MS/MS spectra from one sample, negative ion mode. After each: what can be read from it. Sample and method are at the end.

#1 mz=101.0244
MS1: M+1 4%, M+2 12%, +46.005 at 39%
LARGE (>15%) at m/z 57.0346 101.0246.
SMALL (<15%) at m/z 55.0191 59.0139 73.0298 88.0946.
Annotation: The ion is C4H5O3-. This scan alone may not settle the call. (p = 0.98). Observed at 143 s. CE 40.
Peaks:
- 55.0191 C3H3O- loss of CH2O2
- 57.0346 C3H5O- loss of CO2
- 59.0139 C2H3O2- loss of C2H2O
- 73.0298 C3H5O2- loss of CO
- 101.0246 precursor

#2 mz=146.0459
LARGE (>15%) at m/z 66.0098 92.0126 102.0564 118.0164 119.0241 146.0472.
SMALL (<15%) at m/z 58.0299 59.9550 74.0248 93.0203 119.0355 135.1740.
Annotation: By mass alone: 119.0355 C4H7O4-, 102.0564 C4H8NO2-, 74.0248 C2H4NO2-, 58.0299 C2H4NO-. Formula: undetermined. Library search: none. The spectrum may be mixed. Observed at 182 s. CE 50.

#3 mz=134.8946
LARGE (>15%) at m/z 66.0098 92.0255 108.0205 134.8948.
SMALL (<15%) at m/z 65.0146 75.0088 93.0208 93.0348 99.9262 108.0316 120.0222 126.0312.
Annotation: Formula: undetermined. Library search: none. The spectrum may be mixed. Observed at 118 s. CE 40.

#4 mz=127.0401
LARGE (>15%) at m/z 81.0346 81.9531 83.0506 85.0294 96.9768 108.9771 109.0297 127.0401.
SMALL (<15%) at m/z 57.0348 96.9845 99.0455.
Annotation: The ion is C6H7O3-. The spectrum may be mixed. Observed at 174 s. CE 40.

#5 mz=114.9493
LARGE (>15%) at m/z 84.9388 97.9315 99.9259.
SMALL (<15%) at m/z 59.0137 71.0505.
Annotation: Likely inorganic or metal-containing ion. (p = 0.80) The spectrum may be mixed. Observed at 154 s. CE 40.

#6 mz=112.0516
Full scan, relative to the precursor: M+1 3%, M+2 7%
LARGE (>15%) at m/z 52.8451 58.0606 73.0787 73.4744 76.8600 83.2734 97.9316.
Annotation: Best ion formula, uncertain: C4H6N3O-. Some main peaks are unassigned, so the spectrum may be mixed. Observed at 162 s. CE 40.

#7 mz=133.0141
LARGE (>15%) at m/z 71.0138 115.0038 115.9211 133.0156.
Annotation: The ion is C4H5O5-. This scan alone may not settle the call. (p = 0.98) The spectrum may be mixed. Observed at 117 s. CE 40.
Peaks:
- 71.0138 C3H3O2- loss of CH2O3
- 115.0038 C4H3O4- loss of H2O
- 133.0156 precursor

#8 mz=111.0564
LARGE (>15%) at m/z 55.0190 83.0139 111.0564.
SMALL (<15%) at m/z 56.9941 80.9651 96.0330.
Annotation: Best ion formula, uncertain: C5H7N2O-. Possibly formed in the source. The spectrum may be mixed. Observed at 140 s. CE 40.

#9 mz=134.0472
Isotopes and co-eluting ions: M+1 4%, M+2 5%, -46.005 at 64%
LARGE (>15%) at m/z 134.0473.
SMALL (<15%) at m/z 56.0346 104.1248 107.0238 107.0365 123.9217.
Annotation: Best ion formula, uncertain: C5H4N5-. Observed at 150 s. CE 10.

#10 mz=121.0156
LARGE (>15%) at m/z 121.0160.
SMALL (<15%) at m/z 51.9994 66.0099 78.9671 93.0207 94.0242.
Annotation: Best ion formula, uncertain: C4HN4O-. This scan alone may not settle the call. The spectrum may be mixed. Observed at 147 s. CE 40.

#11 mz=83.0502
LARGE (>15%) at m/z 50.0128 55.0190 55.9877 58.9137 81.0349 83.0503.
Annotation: C5H7O-; most likely C5H8O as [M-H]-. No structure assigned. The spectrum may be mixed. Observed at 115 s. CE 40.

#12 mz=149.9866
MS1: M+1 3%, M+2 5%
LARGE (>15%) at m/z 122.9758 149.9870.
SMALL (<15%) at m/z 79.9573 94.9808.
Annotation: C3H4NO4S-; most likely C3H5NO4S as [M-H]-. No structure assigned. (p = 0.86). Observed at 99 s. CE 40.
Peaks:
- 94.9808 CH3O3S- loss of C2HNO
- 122.9758 C2H3O4S- loss of HCN
- 149.9870 precursor

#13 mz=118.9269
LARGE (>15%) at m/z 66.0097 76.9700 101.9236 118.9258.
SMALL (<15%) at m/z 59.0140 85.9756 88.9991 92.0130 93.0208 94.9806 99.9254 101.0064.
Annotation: Likely inorganic or metal-containing ion. (p = 0.80) The spectrum may be mixed. Observed at 128 s. CE 40.

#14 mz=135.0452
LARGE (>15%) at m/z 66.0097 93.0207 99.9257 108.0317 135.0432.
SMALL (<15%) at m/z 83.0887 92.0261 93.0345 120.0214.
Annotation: C8H7O2-; most likely C8H8O2 as [M-H]-. No structure assigned. The spectrum may be mixed. Observed at 154 s. CE 40.

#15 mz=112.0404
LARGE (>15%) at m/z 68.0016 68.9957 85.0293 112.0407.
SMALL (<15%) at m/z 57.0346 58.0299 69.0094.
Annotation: The ion is C5H6NO2-. Possibly formed in the source. The spectrum may be mixed. Observed at 143 s. CE 40.

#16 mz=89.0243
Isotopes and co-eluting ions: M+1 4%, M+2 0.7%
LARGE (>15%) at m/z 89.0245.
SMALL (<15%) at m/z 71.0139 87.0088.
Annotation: C3H5O3-; most likely C3H6O3 as [M-H]-. No structure assigned. This scan alone may not settle the call. (p = 0.92). Observed at 171 s. CE 30.
Peaks:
- 71.0139 C3H3O2- loss of H2O
- 89.0245 precursor
Ranked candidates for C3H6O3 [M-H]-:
- Lactic acid, CC(O)C(=O)O, p=0.30
- Glyceraldehyde, O=CC(O)CO, p=0.21
- other, p=0.49

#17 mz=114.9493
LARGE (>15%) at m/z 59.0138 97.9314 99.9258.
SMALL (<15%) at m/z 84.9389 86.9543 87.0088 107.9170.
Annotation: Likely inorganic or metal-containing ion. (p = 0.80) The spectrum may be mixed. Observed at 119 s. CE 40.

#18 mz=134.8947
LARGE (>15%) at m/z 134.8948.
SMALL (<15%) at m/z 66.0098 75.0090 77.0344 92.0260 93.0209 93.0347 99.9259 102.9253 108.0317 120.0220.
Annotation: Formula: undetermined. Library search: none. Observed at 161 s. CE 40.

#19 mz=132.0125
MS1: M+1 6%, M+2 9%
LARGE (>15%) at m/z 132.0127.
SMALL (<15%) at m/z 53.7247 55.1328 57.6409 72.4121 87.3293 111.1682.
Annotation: Best ion formula, uncertain: C4H6NO2S-. This ion alone may not settle the call. Observed at 142 s. CE 40.

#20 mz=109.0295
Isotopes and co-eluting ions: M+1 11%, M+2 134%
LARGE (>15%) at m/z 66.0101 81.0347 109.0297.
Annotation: C6H5O2-; most likely C6H6O2 as [M-H]-. No structure assigned. (p = 0.79). Observed at 141 s. CE 40.
Peaks:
- 66.0101 C4H2O-•
- 81.0347 C5H5O- loss of CO
- 109.0297 precursor
Ranked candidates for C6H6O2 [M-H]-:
- Hydroquinone, Oc1ccc(O)cc1, p=0.06
- 4-methylcyclopent-3-ene-1,2-dione, CC1=CC(=O)C(=O)C1, p=0.04
- 2-hydroxy-3-methylcyclopenta-2,4-dien-1-one, CC1=C(O)C(=O)C=C1, p=0.04
- 4-methyl-2-methylidenefuran-3-one, C=C1OC=C(C)C1=O, p=0.03
- other, p=0.83

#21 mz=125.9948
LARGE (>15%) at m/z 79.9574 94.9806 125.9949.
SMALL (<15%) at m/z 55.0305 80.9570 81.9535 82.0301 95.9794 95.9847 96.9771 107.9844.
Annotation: Likely Isethionic acid, O=S(=O)(O)CCO (C2H6O4S, [M-H]-). What was isolated is the M+1 isotope of that ion. (p = 0.83) The spectrum may be mixed. Observed at 174 s. CE 40.

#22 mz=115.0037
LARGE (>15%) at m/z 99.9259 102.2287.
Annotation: The ion is C4H3O4-. This scan alone may not settle the call. The spectrum may be mixed. Observed at 158 s. CE 10.

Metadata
Instrument: Thermo Orbitrap Exploris 120
Run type: pooled QC
Sample: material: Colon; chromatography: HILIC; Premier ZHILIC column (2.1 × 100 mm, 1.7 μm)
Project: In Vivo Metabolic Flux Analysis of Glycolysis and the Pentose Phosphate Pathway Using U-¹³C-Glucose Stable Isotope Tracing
